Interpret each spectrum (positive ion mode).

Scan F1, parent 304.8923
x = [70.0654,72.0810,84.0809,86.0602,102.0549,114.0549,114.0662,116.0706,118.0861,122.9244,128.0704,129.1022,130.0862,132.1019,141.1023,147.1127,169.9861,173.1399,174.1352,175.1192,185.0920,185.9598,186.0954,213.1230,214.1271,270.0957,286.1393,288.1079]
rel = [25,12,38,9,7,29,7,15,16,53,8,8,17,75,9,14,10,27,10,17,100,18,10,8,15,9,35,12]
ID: Low-mass fragments fit 102.0549 C4H8NO2+, 86.0602 C4H8NO+, 84.0809 C5H10N+, 72.0810 C4H10N+, 70.0654 C4H8N+. Possible markers: 84.0809 (lysine or pipecolate immonium), 70.0654 (proline immonium). RT = 0.3 min

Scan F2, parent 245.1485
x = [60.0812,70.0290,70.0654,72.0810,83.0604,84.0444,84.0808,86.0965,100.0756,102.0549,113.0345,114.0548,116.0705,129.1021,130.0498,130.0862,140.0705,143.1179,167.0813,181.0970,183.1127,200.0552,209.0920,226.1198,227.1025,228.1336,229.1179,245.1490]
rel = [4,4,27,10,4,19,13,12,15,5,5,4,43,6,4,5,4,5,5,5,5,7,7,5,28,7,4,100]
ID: Likely formula C11H20N2O4 ([M+H]+, ion C11H21N2O4+). Likely class: Carboxylic acids and derivatives. RT = 0.4 min.
Peaks: 60.0812 C3H10N+; 70.0290 C3H4NO+; 70.0654 C4H8N+; 72.0810 C4H10N+; 83.0604 C4H7N2+; 84.0444 C4H6NO+; 84.0808 C5H10N+; 86.0965 C5H12N+; 100.0756 C5H10NO+; 102.0549 C4H8NO2+; 113.0345 C4H5N2O2+; 114.0548 C5H8NO2+; 116.0705 C5H10NO2+; 129.1021 C6H13N2O+; 130.0498 C5H8NO3+; 130.0862 C6H12NO2+; 140.0705 C7H10NO2+; 143.1179 C7H15N2O+; 167.0813 C8H11N2O2+ loss of C3H10O2; 181.0970 C9H13N2O2+ loss of C2H8O2; 183.1127 C9H15N2O2+ loss of C2H6O2; 229.1179 C10H17N2O4+ loss of CH4; 245.1490 C11H21N2O4+ precursor

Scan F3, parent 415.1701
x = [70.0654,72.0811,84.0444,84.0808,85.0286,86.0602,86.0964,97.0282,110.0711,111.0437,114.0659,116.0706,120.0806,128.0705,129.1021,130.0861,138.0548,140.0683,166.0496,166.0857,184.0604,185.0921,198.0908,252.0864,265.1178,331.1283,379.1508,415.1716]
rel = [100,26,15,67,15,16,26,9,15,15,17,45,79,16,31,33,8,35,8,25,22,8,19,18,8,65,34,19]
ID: Precursor loses 2 H2O to 379.1508. Low-mass fragments fit 120.0806 C8H10N+, 116.0706 C5H10NO2+, 86.0964 C5H12N+, 86.0602 C4H8NO+, 85.0286 C4H5O2+, 84.0808 C5H10N+, 84.0444 C4H6NO+, 72.0811 C4H10N+, 70.0654 C4H8N+. Possible markers: 120.0806 (phenylalanine immonium), 86.0964 (leucine or isoleucine immonium), 84.0808 (lysine or pipecolate immonium). RT = 0.6 min

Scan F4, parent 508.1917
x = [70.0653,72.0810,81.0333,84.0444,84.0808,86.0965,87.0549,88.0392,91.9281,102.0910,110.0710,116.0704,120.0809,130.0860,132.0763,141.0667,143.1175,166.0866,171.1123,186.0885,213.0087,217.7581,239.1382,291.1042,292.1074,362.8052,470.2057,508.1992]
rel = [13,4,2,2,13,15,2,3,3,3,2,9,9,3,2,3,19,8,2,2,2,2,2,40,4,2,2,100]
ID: Low-mass fragments fit 120.0809 C8H10N+, 116.0704 C5H10NO2+, 110.0710 C5H8N3+, 88.0392 C3H6NO2+, 87.0549 C3H7N2O+, 86.0965 C5H12N+, 84.0808 C5H10N+, 84.0444 C4H6NO+, 72.0810 C4H10N+, 70.0653 C4H8N+. Possible markers: 120.0809 (phenylalanine immonium), 86.0965 (leucine or isoleucine immonium), 84.0808 (lysine or pipecolate immonium). RT = 0.6 min

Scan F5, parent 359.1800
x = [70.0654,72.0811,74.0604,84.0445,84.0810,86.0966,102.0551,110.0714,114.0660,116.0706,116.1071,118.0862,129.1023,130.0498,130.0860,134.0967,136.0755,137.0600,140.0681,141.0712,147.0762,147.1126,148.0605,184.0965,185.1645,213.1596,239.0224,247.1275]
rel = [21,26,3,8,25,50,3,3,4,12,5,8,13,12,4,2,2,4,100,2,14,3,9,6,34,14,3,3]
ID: Low-mass fragments fit 147.0762 C5H11N2O3+, 130.0498 C5H8NO3+, 118.0862 C5H12NO2+, 116.0706 C5H10NO2+, 86.0966 C5H12N+, 84.0810 C5H10N+, 84.0445 C4H6NO+, 72.0811 C4H10N+, 70.0654 C4H8N+. Possible markers: 86.0966 (leucine or isoleucine immonium), 84.0810 (lysine or pipecolate immonium), 70.0654 (proline immonium). RT = 0.7 min

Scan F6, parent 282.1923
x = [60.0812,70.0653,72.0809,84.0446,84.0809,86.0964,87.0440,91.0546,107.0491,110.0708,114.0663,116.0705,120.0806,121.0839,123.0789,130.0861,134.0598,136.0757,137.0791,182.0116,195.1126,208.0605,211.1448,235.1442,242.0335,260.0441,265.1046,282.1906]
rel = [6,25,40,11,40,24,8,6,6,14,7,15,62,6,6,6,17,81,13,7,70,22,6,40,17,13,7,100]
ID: Low-mass fragments fit 120.0806 C8H10N+, 110.0708 C5H8N3+, 86.0964 C5H12N+, 84.0809 C5H10N+, 72.0809 C4H10N+, 70.0653 C4H8N+, 60.0812 C3H10N+. Possible markers: 120.0806 (phenylalanine immonium), 110.0708 (histidine immonium), 86.0964 (leucine or isoleucine immonium). Candidate ion formulas, none certain: C13H24N5O2+ (score 0.15, explains 78%). RT = 0.8 min

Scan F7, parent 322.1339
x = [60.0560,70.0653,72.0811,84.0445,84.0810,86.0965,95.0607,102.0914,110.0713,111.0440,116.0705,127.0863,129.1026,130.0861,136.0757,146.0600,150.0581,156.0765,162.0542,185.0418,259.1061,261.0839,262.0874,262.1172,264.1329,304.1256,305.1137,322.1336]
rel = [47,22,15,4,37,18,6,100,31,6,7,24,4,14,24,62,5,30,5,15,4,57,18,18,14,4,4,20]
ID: Low-mass fragments fit 116.0705 C5H10NO2+, 95.0607 C5H7N2+, 86.0965 C5H12N+, 84.0810 C5H10N+, 72.0811 C4H10N+, 70.0653 C4H8N+. Possible markers: 86.0965 (leucine or isoleucine immonium), 84.0810 (lysine or pipecolate immonium), 70.0653 (proline immonium). RT = 0.8 min

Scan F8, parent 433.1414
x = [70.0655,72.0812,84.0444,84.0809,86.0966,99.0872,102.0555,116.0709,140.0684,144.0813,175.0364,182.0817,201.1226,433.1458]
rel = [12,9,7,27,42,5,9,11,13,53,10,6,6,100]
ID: Low-mass fragments fit 144.0813 C10H10N+, 116.0709 C5H10NO2+, 102.0555 C4H8NO2+, 86.0966 C5H12N+, 84.0809 C5H10N+, 84.0444 C4H6NO+, 72.0812 C4H10N+, 70.0655 C4H8N+. Possible markers: 86.0966 (leucine or isoleucine immonium), 84.0809 (lysine or pipecolate immonium), 70.0655 (proline immonium). Candidate ion formulas, none certain: C15H26N2NaO11+ (score 0.22, explains 95%). RT = 1.1 min

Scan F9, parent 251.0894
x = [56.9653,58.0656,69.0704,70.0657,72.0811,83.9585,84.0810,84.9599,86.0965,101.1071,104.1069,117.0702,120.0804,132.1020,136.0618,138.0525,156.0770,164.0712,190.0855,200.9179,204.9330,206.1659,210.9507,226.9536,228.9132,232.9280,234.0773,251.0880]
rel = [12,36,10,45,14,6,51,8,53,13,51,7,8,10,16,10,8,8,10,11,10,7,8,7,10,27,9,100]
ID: Low-mass fragments fit 120.0804 C8H10N+, 104.1069 C5H14NO+, 101.1071 C5H13N2+, 86.0965 C5H12N+, 84.0810 C5H10N+, 72.0811 C4H10N+, 70.0657 C4H8N+, 69.0704 C5H9+, 58.0656 C3H8N+. Possible markers: 104.1069 (choline), 86.0965 (leucine or isoleucine immonium), 84.0810 (lysine or pipecolate immonium). RT = 1.2 min

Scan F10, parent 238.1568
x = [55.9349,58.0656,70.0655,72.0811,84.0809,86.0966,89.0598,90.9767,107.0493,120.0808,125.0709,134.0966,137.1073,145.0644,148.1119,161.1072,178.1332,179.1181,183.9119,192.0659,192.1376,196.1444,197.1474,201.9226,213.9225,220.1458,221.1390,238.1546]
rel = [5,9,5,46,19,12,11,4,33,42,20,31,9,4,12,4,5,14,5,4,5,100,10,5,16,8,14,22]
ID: Likely formula C12H19N3O2 ([M+H]+, ion C12H20N3O2+). RT = 1.3 min.
Peaks: 58.0656 C3H8N+; 70.0655 C4H8N+; 72.0811 C4H10N+; 84.0809 C5H10N+; 86.0966 C5H12N+; 107.0493 C7H7O+; 120.0808 C8H10N+; 125.0709 C6H9N2O+; 134.0966 C9H12N+; 137.1073 C8H13N2+; 148.1119 C10H14N+ loss of C2H6N2O2; 161.1072 C10H13N2+ loss of C2H7NO2; 178.1332 C10H16N3+ loss of C2H4O2; 179.1181 C10H15N2O+ loss of C2H5NO; 196.1444 C10H18N3O+ loss of C2H2O; 220.1458 C12H18N3O+ loss of H2O; 238.1546 C12H20N3O2+ precursor

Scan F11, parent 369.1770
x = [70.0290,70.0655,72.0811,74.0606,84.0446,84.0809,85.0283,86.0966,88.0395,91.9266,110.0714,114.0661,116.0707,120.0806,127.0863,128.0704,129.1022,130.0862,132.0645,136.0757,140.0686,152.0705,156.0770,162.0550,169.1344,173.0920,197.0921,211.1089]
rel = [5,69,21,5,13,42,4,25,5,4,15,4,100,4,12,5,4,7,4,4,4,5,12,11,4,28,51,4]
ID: Likely formula C16H24N4O6 ([M+H]+, ion C16H25N4O6+). RT = 1.5 min.
Peaks: 70.0290 C3H4NO+; 70.0655 C4H8N+; 72.0811 C4H10N+; 74.0606 C3H8NO+; 84.0446 C4H6NO+; 84.0809 C5H10N+; 86.0966 C5H12N+; 88.0395 C3H6NO2+; 110.0714 C5H8N3+; 114.0661 C4H8N3O+; 116.0707 C5H10NO2+; 127.0863 C6H11N2O+; 128.0704 C6H10NO2+; 130.0862 C6H12NO2+; 136.0757 C8H10NO+; 152.0705 C8H10NO2+; 156.0770 C6H10N3O2+; 162.0550 C9H8NO2+; 169.1344 C9H17N2O+; 173.0920 C7H13N2O3+; 197.0921 C9H13N2O3+

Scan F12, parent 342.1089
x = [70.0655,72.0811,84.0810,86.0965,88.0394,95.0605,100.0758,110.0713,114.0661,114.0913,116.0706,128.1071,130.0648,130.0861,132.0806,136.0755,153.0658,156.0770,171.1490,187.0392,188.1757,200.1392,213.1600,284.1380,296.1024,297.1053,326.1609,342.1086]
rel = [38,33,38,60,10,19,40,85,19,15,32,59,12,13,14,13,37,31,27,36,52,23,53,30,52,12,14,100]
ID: Best ion formula, uncertain: C17H16N3O5+. This scan alone may not settle the call. RT = 1.6 min.
Peaks: 70.0655 C4H8N+; 84.0810 C5H10N+; 88.0394 C3H6NO2+; 95.0605 C5H7N2+; 100.0758 C5H10NO+; 110.0713 C5H8N3+; 114.0661 C4H8N3O+; 116.0706 C5H10NO2+; 130.0648 C9H8N+; 132.0806 C9H10N+; 136.0755 C8H10NO+; 153.0658 C7H9N2O2+; 156.0770 C6H10N3O2+; 187.0392 C11H7O3+; 296.1024 C16H14N3O3+ loss of CH2O2; 342.1086 C17H16N3O5+ precursor

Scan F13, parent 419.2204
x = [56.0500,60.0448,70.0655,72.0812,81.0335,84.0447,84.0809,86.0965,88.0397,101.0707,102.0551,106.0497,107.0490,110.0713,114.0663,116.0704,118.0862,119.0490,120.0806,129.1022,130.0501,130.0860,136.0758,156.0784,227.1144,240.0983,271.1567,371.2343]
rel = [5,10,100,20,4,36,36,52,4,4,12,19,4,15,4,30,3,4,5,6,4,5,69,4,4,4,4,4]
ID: Low-mass fragments fit 116.0704 C5H10NO2+, 106.0497 C3H8NO3+, 102.0551 C4H8NO2+, 86.0965 C5H12N+, 84.0809 C5H10N+, 84.0447 C4H6NO+, 72.0812 C4H10N+, 70.0655 C4H8N+, 60.0448 C2H6NO+. Possible markers: 86.0965 (leucine or isoleucine immonium), 84.0809 (lysine or pipecolate immonium), 84.0447 (glutamate or glutamine fragment). Candidate ion formulas, none certain: C19H35N2O6S+ (score 0.13, explains 93%). RT = 1.7 min

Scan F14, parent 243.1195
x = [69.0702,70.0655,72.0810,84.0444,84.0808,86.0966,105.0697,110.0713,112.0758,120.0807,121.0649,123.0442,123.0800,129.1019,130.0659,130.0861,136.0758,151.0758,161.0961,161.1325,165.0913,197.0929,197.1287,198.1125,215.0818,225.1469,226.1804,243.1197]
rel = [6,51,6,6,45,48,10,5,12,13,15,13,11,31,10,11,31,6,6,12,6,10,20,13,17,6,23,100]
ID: Low-mass fragments fit 105.0697 C8H9+, 69.0702 C5H9+. RT = 1.7 min

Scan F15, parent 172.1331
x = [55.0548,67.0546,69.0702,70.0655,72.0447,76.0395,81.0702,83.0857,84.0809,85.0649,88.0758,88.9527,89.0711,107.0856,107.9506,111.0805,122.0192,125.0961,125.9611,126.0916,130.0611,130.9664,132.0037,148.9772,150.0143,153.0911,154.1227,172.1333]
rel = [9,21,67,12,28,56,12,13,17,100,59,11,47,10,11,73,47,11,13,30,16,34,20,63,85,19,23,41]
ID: Likely formula C9H17NO2 ([M+H]+, ion C9H18NO2+). RT = 1.8 min.
Peaks: 55.0548 C4H7+; 67.0546 C5H7+; 69.0702 C5H9+; 70.0655 C4H8N+; 72.0447 C3H6NO+; 76.0395 C2H6NO2+ loss of C7H12; 81.0702 C6H9+ loss of C3H9NO2; 83.0857 C6H11+ loss of C3H7NO2; 84.0809 C5H10N+ loss of C4H8O2; 85.0649 C5H9O+ loss of C4H9NO; 88.0758 C4H10NO+ loss of C5H8O; 107.0856 C8H11+ loss of CH7NO2; 111.0805 C7H11O+ loss of C2H7NO; 125.0961 C8H13O+ loss of CH5NO; 126.0916 C7H12NO+ loss of C2H6O; 154.1227 C9H16NO+ loss of H2O; 172.1333 C9H18NO2+ precursor

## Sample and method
Organism or sample type: Mus musculus
Mass spectrometer: Q Exactive
Preparation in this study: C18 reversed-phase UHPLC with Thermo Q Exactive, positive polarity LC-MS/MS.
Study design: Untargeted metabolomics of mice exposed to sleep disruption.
Strain: C57BL/6N
Treatment: sleep disruption (group not specified)
Method: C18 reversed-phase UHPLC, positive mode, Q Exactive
Dataset: ONR MouseStudy
Repository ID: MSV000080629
